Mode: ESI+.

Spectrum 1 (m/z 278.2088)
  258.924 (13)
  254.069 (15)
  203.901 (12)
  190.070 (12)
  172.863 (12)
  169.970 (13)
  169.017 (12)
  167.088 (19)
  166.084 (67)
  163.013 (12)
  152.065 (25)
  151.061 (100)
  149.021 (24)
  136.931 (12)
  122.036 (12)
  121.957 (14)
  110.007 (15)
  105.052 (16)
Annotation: [M+H]+ of C17H27NO2; best candidate, uncertain: 2-Ethylhexyl 4-(dimethylamino)benzoate, CCCCC(CC)COC(=O)c1ccc(N(C)C)cc1. Some main peaks are unassigned, so the spectrum may be mixed. Retention 13.4 min.

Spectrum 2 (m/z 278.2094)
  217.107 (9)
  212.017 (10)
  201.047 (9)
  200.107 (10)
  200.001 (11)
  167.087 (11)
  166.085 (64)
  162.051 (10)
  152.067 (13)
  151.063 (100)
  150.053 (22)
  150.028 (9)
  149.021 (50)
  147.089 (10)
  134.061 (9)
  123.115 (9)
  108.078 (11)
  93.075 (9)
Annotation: [M+H]+ of C17H27NO2; a weak lead is 2-Ethylhexyl 4-(dimethylamino)benzoate, CCCCC(CC)COC(=O)c1ccc(N(C)C)cc1 or something close to it. Retention 9.0 min.
Possible structures for C17H27NO2 [M+H]+ (probability): 2-Ethylhexyl 4-(dimethylamino)benzoate, CCCCC(CC)COC(=O)c1ccc(N(C)C)cc1: 0.24; Terbucarb, CNC(=O)Oc1c(C(C)(C)C)cc(C)cc1C(C)(C)C: 0.03; other: 0.73

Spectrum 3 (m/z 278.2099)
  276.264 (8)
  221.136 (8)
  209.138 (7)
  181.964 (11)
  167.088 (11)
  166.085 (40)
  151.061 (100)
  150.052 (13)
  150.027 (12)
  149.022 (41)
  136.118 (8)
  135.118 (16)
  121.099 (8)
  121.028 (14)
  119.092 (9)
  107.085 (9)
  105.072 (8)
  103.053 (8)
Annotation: Fragment formulas: 166.085 C9H12NO2+, 121.028 C7H5O2+, 107.085 C8H11+. [M+H]+ of C17H27NO2; best candidate, uncertain: 2-Ethylhexyl 4-(dimethylamino)benzoate, CCCCC(CC)COC(=O)c1ccc(N(C)C)cc1. Class: Benzene and substituted derivatives. Retention 7.9 min.
Possible structures for C17H27NO2 [M+H]+ (probability): 2-Ethylhexyl 4-(dimethylamino)benzoate, CCCCC(CC)COC(=O)c1ccc(N(C)C)cc1: 0.57; Terbucarb, CNC(=O)Oc1c(C(C)(C)C)cc(C)cc1C(C)(C)C: 0.15; octyl 4-(dimethylamino)benzoate, CCCCCCCCOC(=O)c1ccc(N(C)C)cc1: 0.03; other: 0.25

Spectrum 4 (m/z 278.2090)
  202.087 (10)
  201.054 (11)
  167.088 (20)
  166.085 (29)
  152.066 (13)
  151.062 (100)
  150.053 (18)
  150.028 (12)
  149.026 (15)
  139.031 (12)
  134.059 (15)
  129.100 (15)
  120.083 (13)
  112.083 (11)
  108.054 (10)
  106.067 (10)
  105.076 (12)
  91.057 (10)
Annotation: Peaks explained: 166.085 C9H12NO2+, 134.059 C8H8NO+. C17H28NO2+; most likely C17H27NO2 as [M+H]+. No structure assigned. Retention 3.8 min.

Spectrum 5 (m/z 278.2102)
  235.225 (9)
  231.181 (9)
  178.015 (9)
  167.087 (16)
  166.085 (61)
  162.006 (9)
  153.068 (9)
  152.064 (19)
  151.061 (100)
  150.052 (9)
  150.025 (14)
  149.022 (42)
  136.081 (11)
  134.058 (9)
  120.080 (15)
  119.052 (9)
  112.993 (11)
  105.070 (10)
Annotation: Fragment formulas: 166.085 C9H12NO2+, 120.080 C8H10N+. [M+H]+ of C17H27NO2; probably 2-Ethylhexyl 4-(dimethylamino)benzoate, CCCCC(CC)COC(=O)c1ccc(N(C)C)cc1 or a near isomer. Class: Benzene and substituted derivatives. Retention 1.1 min.
Possible structures for C17H27NO2 [M+H]+ (probability): 2-Ethylhexyl 4-(dimethylamino)benzoate, CCCCC(CC)COC(=O)c1ccc(N(C)C)cc1: 0.32; Terbucarb, CNC(=O)Oc1c(C(C)(C)C)cc(C)cc1C(C)(C)C: 0.07; 2-ethylhexyl 3-(dimethylamino)benzoate, CCCCC(CC)COC(=O)c1cccc(N(C)C)c1: 0.04; octyl 4-(dimethylamino)benzoate, CCCCCCCCOC(=O)c1ccc(N(C)C)cc1: 0.04; other: 0.53

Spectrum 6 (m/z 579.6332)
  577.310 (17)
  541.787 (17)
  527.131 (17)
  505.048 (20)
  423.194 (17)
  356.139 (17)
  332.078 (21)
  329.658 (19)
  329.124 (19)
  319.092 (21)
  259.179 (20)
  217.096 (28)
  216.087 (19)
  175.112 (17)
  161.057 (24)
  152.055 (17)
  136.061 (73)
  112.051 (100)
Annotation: Formula: undetermined. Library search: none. Retention 3.1 min.

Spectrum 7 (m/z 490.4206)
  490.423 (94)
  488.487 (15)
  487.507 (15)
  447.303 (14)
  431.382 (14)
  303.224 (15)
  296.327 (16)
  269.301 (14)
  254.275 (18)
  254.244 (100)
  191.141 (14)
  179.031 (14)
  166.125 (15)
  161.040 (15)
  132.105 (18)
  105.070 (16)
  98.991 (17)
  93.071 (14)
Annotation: Small ions: 105.070 C8H9+. Formula: undetermined. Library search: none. Retention 10.9 min.

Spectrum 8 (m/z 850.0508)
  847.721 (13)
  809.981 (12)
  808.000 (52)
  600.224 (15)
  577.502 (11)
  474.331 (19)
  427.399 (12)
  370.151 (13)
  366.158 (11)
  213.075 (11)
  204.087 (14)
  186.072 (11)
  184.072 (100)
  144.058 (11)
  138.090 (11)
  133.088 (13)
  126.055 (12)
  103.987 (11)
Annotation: Small ions: 126.055 C6H8NO2+. Formula: undetermined. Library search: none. Retention 7.7 min.

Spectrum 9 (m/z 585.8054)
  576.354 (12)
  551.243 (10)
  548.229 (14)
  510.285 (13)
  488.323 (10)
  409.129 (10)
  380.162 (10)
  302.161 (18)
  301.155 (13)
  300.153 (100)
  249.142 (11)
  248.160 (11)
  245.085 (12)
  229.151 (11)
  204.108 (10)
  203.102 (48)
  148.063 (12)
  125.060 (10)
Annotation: Small ions: 125.060 C7H9O2+. Formula: undetermined. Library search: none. Retention 4.7 min.

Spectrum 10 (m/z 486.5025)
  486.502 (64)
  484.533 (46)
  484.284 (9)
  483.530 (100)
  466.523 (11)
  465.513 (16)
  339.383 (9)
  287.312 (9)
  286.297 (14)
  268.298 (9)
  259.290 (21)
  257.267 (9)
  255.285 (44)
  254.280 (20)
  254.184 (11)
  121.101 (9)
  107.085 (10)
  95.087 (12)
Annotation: Small ions: 121.101 C9H13+, 107.085 C8H11+. Formula: undetermined. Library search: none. Retention 10.6 min.

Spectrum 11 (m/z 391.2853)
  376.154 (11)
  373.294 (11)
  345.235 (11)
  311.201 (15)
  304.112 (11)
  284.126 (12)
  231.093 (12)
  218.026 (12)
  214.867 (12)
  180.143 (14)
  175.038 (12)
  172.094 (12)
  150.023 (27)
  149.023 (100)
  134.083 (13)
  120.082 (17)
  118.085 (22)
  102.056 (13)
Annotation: Small ions: 118.085 C5H12NO2+. Formula: undetermined. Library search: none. Retention 4.5 min.

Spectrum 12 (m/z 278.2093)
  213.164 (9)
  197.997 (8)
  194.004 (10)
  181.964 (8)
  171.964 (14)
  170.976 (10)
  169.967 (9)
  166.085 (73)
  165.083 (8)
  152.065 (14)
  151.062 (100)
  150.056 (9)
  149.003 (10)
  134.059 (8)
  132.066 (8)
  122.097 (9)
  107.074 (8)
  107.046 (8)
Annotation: Fragment formulas: 213.164 C16H21+, 166.085 C9H12NO2+, 134.059 C8H8NO+. [M+H]+ of C17H27NO2; probably 2-Ethylhexyl 4-(dimethylamino)benzoate, CCCCC(CC)COC(=O)c1ccc(N(C)C)cc1 or a near isomer. Class: Benzene and substituted derivatives. Retention 12.1 min.
Possible structures for C17H27NO2 [M+H]+ (probability): 2-Ethylhexyl 4-(dimethylamino)benzoate, CCCCC(CC)COC(=O)c1ccc(N(C)C)cc1: 0.24; octyl 4-(dimethylamino)benzoate, CCCCCCCCOC(=O)c1ccc(N(C)C)cc1: 0.05; Terbucarb, CNC(=O)Oc1c(C(C)(C)C)cc(C)cc1C(C)(C)C: 0.04; other: 0.67

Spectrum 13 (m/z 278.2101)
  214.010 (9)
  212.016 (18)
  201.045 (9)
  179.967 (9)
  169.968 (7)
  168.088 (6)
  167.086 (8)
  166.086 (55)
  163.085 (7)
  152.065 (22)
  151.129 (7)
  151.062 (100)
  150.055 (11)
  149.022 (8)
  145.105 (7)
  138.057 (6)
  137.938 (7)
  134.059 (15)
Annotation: Main product ions: 166.086 C9H12NO2+, 150.055 C8H8NO2+, 134.059 C8H8NO+. [M+H]+ of C17H27NO2; best candidate, uncertain: 2-Ethylhexyl 4-(dimethylamino)benzoate, CCCCC(CC)COC(=O)c1ccc(N(C)C)cc1. Class: Benzene and substituted derivatives. Retention 10.6 min.
Possible structures for C17H27NO2 [M+H]+ (probability): 2-Ethylhexyl 4-(dimethylamino)benzoate, CCCCC(CC)COC(=O)c1ccc(N(C)C)cc1: 0.56; Terbucarb, CNC(=O)Oc1c(C(C)(C)C)cc(C)cc1C(C)(C)C: 0.16; other: 0.28

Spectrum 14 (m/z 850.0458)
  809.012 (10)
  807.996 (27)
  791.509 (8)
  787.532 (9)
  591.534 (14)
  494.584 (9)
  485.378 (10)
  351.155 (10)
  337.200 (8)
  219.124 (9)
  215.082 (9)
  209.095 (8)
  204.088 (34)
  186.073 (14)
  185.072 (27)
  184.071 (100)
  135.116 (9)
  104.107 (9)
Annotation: Small ions: 104.107 C5H14NO+. Formula: undetermined. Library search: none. Retention 8.3 min.

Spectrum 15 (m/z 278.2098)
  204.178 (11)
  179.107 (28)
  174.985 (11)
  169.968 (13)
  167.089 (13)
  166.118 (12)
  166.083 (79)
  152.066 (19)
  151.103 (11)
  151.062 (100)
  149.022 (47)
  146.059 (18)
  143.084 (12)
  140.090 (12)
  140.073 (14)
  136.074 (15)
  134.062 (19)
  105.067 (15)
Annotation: Assigned ions: 179.107 C11H15O2+, 146.059 C9H8NO+, 136.074 C8H10NO+. [M+H]+ of C17H27NO2; probably 2-Ethylhexyl 4-(dimethylamino)benzoate, CCCCC(CC)COC(=O)c1ccc(N(C)C)cc1 or a near isomer. Some main peaks are unassigned, so the spectrum may be mixed. Retention 1.6 min.

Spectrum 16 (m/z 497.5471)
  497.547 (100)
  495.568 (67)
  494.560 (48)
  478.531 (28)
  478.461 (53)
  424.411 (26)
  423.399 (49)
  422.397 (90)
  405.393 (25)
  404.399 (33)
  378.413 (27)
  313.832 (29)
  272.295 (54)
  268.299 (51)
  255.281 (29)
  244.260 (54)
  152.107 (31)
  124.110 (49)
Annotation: Small ions: 152.107 C9H14NO+. Formula: undetermined. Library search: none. Retention 11.1 min.

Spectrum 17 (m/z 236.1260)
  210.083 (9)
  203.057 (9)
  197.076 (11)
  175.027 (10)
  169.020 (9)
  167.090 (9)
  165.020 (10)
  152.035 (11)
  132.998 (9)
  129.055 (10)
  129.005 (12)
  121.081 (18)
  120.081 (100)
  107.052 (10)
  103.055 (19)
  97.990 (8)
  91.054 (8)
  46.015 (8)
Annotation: Assigned ions: 129.055 C6H9O3+, 120.081 C8H10N+. C13H18NO3+; most likely C13H17NO3 as [M+H]+. No structure assigned. Class: Carboxylic acids and derivatives. Retention 4.7 min.
Possible structures for C13H17NO3 [M+H]+ (probability): Phe-C4:0, CCCC(=O)NC(Cc1ccccc1)C(=O)O: 0.20; 2-(2-methylpropanoylamino)-3-phenylpropanoic acid, CC(C)C(=O)NC(Cc1ccccc1)C(=O)O: 0.04; other: 0.76

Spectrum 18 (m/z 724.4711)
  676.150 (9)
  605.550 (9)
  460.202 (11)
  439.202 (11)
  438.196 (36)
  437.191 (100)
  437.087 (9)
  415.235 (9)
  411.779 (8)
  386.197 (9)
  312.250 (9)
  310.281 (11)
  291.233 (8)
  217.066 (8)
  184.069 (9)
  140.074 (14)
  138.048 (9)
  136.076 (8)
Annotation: Small ions: 136.076 C8H10NO+. Formula: undetermined. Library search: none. Retention 6.1 min.

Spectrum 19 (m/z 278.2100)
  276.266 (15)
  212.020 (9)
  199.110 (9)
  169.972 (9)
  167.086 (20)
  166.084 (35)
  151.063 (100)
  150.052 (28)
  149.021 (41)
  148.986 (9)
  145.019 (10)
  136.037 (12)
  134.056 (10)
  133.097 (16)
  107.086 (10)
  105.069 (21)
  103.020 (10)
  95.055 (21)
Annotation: Assigned ions: 107.086 C8H11+, 105.069 C8H9+. C17H28NO2+; most likely C17H27NO2 as [M+H]+. No structure assigned. Some main peaks are unassigned, so the spectrum may be mixed. Retention 7.1 min.

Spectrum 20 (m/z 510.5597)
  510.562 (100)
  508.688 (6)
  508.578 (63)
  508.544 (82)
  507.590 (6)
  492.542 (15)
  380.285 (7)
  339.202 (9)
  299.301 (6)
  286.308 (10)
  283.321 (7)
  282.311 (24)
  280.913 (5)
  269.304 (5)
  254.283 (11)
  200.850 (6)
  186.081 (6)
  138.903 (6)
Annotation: Ion formula probably C34H72NO+. This scan alone may not settle the call. Retention 13.2 min.

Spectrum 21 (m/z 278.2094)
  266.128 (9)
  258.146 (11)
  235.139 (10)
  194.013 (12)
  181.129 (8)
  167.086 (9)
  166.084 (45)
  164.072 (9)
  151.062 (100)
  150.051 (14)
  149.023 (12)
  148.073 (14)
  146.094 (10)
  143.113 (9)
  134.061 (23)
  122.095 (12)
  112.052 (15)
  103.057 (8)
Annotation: Fragments: 134.061 C8H8NO+, 122.095 C8H12N+. [M+H]+ of C17H27NO2; a weak lead is 2-Ethylhexyl 4-(dimethylamino)benzoate, CCCCC(CC)COC(=O)c1ccc(N(C)C)cc1 or something close to it. Class: Benzene and substituted derivatives. Retention 3.0 min.
Possible structures for C17H27NO2 [M+H]+ (probability): 2-Ethylhexyl 4-(dimethylamino)benzoate, CCCCC(CC)COC(=O)c1ccc(N(C)C)cc1: 0.24; Terbucarb, CNC(=O)Oc1c(C(C)(C)C)cc(C)cc1C(C)(C)C: 0.03; other: 0.73

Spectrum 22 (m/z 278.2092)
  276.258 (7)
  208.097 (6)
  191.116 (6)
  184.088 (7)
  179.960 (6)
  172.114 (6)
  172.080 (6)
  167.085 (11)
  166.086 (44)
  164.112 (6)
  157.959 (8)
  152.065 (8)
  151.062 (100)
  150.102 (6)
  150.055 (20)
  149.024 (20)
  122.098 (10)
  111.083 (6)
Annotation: Fragment formulas: 166.086 C9H12NO2+, 150.055 C8H8NO2+. [M+H]+ of C17H27NO2; probably 2-Ethylhexyl 4-(dimethylamino)benzoate, CCCCC(CC)COC(=O)c1ccc(N(C)C)cc1 or a near isomer. Class: Benzene and substituted derivatives. Retention 10.1 min.
Possible structures for C17H27NO2 [M+H]+ (probability): 2-Ethylhexyl 4-(dimethylamino)benzoate, CCCCC(CC)COC(=O)c1ccc(N(C)C)cc1: 0.32; 4-ethylhexyl 4-(dimethylamino)benzoate, CCC(CC)CCCOC(=O)c1ccc(N(C)C)cc1: 0.07; octyl 4-(dimethylamino)benzoate, CCCCCCCCOC(=O)c1ccc(N(C)C)cc1: 0.05; other: 0.56

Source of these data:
Source: Homo sapiens
Acquired on: maXis
Dose: pH 6.5
Clinical group: cystic fibrosis
Material: cystic fibrosis sputum
Treatment: culture in medium at set pH
Study: WinCF pH Experiment Dec 2015
